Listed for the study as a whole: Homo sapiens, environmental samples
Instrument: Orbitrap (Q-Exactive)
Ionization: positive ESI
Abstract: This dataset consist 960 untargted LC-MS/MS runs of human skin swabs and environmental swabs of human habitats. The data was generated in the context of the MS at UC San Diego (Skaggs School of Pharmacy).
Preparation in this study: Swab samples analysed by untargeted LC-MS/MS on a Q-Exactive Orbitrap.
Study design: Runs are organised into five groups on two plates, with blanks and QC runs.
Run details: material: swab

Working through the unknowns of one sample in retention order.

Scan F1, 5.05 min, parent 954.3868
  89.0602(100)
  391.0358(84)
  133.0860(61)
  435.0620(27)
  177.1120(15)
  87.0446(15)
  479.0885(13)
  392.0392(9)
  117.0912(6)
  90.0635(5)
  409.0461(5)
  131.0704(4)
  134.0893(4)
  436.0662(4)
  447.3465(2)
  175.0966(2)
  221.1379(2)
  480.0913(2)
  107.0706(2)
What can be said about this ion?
Small ions: 89.0602 C4H9O2+, 87.0446 C4H7O2+. Commonly read as 89.0602 (polyethylene glycol unit), though other structures fit. No formula scored well. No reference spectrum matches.

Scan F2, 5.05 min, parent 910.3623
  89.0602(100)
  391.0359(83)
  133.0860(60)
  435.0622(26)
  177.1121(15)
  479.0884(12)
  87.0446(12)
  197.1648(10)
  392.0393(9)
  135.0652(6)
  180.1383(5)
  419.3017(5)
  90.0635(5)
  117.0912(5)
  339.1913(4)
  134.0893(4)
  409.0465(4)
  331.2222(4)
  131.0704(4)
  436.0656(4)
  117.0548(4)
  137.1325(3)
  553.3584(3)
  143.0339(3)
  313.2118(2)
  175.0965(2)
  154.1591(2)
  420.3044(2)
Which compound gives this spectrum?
Small ions: 89.0602 C4H9O2+, 87.0446 C4H7O2+. Commonly read as 89.0602 (polyethylene glycol unit), though other structures fit. No formula scored well. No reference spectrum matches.

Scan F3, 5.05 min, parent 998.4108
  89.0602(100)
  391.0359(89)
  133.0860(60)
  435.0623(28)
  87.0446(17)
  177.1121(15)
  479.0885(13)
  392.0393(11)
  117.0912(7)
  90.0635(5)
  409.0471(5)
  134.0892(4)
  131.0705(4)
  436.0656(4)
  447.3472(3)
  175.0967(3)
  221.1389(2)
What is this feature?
Small ions: 89.0602 C4H9O2+, 87.0446 C4H7O2+. Commonly read as 89.0602 (polyethylene glycol unit), though other structures fit. No formula scored well. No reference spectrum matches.

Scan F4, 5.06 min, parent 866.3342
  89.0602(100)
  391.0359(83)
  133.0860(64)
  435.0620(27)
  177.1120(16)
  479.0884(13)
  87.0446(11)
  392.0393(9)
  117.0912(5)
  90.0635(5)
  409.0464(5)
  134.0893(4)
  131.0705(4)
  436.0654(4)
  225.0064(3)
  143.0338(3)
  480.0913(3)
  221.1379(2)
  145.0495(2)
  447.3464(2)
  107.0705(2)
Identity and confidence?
Small ions: 89.0602 C4H9O2+, 87.0446 C4H7O2+. Commonly read as 89.0602 (polyethylene glycol unit), though other structures fit. No formula scored well. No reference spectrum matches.

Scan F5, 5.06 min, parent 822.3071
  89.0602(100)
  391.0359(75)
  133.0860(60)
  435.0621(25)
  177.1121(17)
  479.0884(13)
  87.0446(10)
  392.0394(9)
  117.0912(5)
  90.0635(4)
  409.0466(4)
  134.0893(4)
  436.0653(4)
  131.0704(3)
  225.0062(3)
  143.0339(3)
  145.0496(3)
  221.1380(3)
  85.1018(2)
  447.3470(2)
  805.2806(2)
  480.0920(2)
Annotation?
Small ions: 89.0602 C4H9O2+, 87.0446 C4H7O2+. Commonly read as 89.0602 (polyethylene glycol unit), though other structures fit. No formula scored well. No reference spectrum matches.

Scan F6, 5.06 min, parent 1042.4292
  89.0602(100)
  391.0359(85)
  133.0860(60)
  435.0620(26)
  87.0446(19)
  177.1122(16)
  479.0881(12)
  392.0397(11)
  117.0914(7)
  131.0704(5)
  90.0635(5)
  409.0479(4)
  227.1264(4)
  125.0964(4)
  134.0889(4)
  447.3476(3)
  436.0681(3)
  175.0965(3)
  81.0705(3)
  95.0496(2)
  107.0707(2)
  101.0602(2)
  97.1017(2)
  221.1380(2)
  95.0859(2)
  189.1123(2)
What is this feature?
Small ions: 117.0914 C6H13O2+, 89.0602 C4H9O2+, 87.0446 C4H7O2+. Commonly read as 89.0602 (polyethylene glycol unit), though other structures fit. No formula scored well. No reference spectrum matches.

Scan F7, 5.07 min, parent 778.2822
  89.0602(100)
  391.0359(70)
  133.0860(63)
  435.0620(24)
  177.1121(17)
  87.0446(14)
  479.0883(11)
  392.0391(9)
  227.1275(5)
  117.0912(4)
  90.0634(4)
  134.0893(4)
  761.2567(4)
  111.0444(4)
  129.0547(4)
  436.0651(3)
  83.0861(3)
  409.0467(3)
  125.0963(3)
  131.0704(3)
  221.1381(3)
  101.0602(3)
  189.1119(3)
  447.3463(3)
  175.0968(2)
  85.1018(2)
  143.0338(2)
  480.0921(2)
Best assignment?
Small ions: 89.0602 C4H9O2+, 87.0446 C4H7O2+. Commonly read as 89.0602 (polyethylene glycol unit), though other structures fit. No formula scored well. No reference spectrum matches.

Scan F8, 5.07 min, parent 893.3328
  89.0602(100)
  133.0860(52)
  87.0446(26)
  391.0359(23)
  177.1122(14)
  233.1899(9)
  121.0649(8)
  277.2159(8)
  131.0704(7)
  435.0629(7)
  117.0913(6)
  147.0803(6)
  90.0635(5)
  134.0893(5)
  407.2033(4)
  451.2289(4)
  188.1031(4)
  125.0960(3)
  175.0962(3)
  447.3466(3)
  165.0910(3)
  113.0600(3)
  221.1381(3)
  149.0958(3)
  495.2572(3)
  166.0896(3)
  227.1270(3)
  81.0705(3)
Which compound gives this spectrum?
Small ions: 89.0602 C4H9O2+, 87.0446 C4H7O2+. Commonly read as 89.0602 (polyethylene glycol unit), though other structures fit. No formula scored well. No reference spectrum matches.

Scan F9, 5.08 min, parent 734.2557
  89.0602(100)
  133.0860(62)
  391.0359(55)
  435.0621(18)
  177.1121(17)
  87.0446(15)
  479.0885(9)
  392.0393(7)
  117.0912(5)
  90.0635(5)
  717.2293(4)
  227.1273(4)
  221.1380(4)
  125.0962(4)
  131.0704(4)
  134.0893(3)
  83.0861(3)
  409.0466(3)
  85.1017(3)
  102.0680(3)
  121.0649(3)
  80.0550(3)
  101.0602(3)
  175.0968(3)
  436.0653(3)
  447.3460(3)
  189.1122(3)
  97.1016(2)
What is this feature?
Small ions: 89.0602 C4H9O2+, 87.0446 C4H7O2+. Commonly read as 89.0602 (polyethylene glycol unit), though other structures fit. Tentative formulas, best first: C37H40N3O13+ (score 0.29, explains 87%). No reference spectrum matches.

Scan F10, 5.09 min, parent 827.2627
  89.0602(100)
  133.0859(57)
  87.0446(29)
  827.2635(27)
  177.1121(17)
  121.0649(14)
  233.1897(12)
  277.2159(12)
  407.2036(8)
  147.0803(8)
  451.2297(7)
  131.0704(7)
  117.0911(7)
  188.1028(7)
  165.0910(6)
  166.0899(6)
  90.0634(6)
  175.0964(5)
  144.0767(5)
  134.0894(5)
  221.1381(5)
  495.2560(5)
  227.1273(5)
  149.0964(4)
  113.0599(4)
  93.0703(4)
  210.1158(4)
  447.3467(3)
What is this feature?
Small ions: 89.0602 C4H9O2+, 87.0446 C4H7O2+. Commonly read as 89.0602 (polyethylene glycol unit), though other structures fit. No formula scored well. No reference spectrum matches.

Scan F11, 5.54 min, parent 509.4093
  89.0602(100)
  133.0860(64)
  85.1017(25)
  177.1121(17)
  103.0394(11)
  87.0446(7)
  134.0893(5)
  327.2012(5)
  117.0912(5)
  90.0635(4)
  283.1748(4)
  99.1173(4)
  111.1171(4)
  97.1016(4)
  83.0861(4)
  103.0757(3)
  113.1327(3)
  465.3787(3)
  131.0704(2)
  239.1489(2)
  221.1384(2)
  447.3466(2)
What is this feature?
Small ions: 103.0394 C4H7O3+, 89.0602 C4H9O2+, 87.0446 C4H7O2+, 85.1017 C6H13+. Commonly read as 89.0602 (polyethylene glycol unit), though other structures fit. No formula scored well. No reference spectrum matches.

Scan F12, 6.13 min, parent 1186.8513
  117.0912(100) C6H13O2+
  281.1855(99)
  175.1327(42) C9H19O3+
  115.0755(37) C6H11O2+
  87.0446(27) C4H7O2+
  99.0808(22) C6H11O+
  102.0554(20) C4H8NO2+
  233.1747(17) C12H25O4+
  282.1891(16)
  157.1221(12) C9H17O2+
  81.0705(11) C6H9+
  238.1800(10) C14H24NO2+
  89.0610(9)
  101.0965(9) C6H13O+
  133.0875(8)
  197.1643(8)
  97.0651(8) C6H9O+
  415.2788(7)
  357.2397(7)
  154.1606(7)
  299.2015(6) C20H27O2+
  473.3315(6)
  159.1397(6)
  137.1339(6)
  83.0867(6) C6H11+
  447.3532(5)
  118.0957(5)
  291.2211(4)
Identity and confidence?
Tentatively Dihydrocyclosporin A, CCCCC(C)C(O)C1C(=O)NC(CC)C(=O)N(C)CC(=O)N(C)C(CC(C)C)C(=O)NC(C(C)C)C(=O)N(C)C(CC(C)C)C(=O)NC(C)C(=O)NC(C)C(=O)N(C)C(CC(C)C)C(=O)N(C)C(CC(C)C)C(=O)N(C)C(C(C)C)C(=O)N1C or a related isomer (C62H113N11O12, [M+H-H2O]+). (p = 0.58).
Chance of each structure: 9% Cyclosporin F, CC=CCC(C)CC1C(O)=NC(CC)C(=O)N(C)CC(=O)N(C)C(CC(C)C)C(O)=NC(C(C)C)C(=O)N(C)C(CC(C)C)C(O)=NC(C)C(O)=NC(C)C(=O)N(C)C(CC(C)C)C(=O)N(C)C(CC(C)C)C(=O)N(C)C(C(C)C)C(=O)N1C as [M+H]+; 4% Dihydrocyclosporin A, CCCCC(C)C(O)C1C(=O)NC(CC)C(=O)N(C)CC(=O)N(C)C(CC(C)C)C(=O)NC(C(C)C)C(=O)N(C)C(CC(C)C)C(=O)NC(C)C(=O)NC(C)C(=O)N(C)C(CC(C)C)C(=O)N(C)C(CC(C)C)C(=O)N(C)C(C(C)C)C(=O)N1C as [M+H-H2O]+; 87% none of these

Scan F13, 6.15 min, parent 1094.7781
  103.0394(100) C4H7O3+
  89.0602(74) C4H9O2+
  133.0860(34)
  87.0446(32) C4H7O2+
  117.0912(27) C6H13O2+
  85.1017(16) C6H13+
  177.1119(12)
  147.0652(11) C6H11O4+
  115.0755(9) C6H11O2+
  131.0718(8)
  101.0610(8)
  97.1026(7)
  99.0817(7)
  83.0868(7)
  447.3531(6)
  175.1350(6)
  103.0767(5)
  191.0939(5)
  161.1182(4) C8H17O3+
  207.1243(4) C9H19O5+
  233.1766(3)
  175.0987(3)
  104.0435(2)
  1094.7930(2) C54H112NO20+ precursor
  107.0712(2)
  163.0982(2)
  90.0641(2)
  134.0907(2)
Annotation?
Likely formula C54H108O20 ([M+NH4]+, ion C54H112NO20+). This scan alone may not settle the call. (p = 0.74).
Chance of each structure for C54H108O20 [M+NH4]+: 16% CCCCCCCCCCCCCCCCCC(=O)OCCOCCOCCOCCOCCOCCOCCOCCOCCOCCOCCOCCOCCOCCOCCOCCOCCOCCO (in silico); 84% none of these

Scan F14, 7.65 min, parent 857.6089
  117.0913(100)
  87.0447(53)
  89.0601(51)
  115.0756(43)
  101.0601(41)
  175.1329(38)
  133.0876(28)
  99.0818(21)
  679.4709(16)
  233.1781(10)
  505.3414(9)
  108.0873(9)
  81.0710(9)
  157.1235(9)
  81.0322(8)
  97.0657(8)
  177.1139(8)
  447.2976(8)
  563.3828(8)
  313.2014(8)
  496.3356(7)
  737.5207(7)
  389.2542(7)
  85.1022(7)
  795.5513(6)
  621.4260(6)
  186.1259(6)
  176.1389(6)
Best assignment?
Small ions: 157.1235 C9H17O2+, 101.0601 C5H9O2+, 97.0657 C6H9O+, 89.0601 C4H9O2+, 87.0447 C4H7O2+, 85.1022 C6H13+, 81.0710 C6H9+. Commonly read as 89.0601 (polyethylene glycol unit), though other structures fit. No formula scored well. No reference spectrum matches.

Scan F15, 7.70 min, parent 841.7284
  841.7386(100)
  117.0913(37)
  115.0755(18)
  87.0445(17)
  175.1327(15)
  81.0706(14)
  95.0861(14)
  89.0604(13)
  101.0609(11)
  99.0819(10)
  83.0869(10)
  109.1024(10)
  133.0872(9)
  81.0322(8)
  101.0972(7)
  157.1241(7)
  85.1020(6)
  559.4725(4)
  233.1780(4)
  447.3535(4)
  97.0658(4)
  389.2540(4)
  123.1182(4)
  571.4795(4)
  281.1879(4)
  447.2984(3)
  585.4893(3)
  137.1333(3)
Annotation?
Small ions: 137.1333 C10H17+, 117.0913 C6H13O2+, 101.0972 C6H13O+, 97.0658 C6H9O+, 95.0861 C7H11+, 89.0604 C4H9O2+, 87.0445 C4H7O2+, 85.1020 C6H13+, 81.0706 C6H9+. Commonly read as 89.0604 (polyethylene glycol unit), though other structures fit. No formula scored well. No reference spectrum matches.

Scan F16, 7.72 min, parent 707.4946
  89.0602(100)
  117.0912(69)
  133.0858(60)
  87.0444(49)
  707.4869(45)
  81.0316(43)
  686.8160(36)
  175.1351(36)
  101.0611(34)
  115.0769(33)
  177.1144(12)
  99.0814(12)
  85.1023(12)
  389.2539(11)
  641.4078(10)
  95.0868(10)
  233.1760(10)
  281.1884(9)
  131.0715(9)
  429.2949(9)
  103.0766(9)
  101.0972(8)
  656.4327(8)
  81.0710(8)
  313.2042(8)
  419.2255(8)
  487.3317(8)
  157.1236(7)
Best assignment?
Small ions: 131.0715 C6H11O3+, 101.0972 C6H13O+, 99.0814 C6H11O+, 89.0602 C4H9O2+, 87.0444 C4H7O2+. Commonly read as 89.0602 (polyethylene glycol unit), though other structures fit. No formula scored well. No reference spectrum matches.

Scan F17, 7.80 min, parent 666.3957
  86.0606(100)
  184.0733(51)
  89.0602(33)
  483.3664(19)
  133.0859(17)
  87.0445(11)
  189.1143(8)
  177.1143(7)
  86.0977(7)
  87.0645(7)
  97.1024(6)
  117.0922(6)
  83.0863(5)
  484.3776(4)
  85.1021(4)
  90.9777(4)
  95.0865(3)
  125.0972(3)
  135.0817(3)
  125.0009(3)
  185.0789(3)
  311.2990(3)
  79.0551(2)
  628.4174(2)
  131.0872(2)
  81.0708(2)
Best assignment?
Small ions: 89.0602 C4H9O2+, 87.0445 C4H7O2+, 86.0606 C4H8NO+. Commonly read as 89.0602 (polyethylene glycol unit), though other structures fit. Tentative formulas, best first: C32H61NO11P+ (score 0.30, explains 82%). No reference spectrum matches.
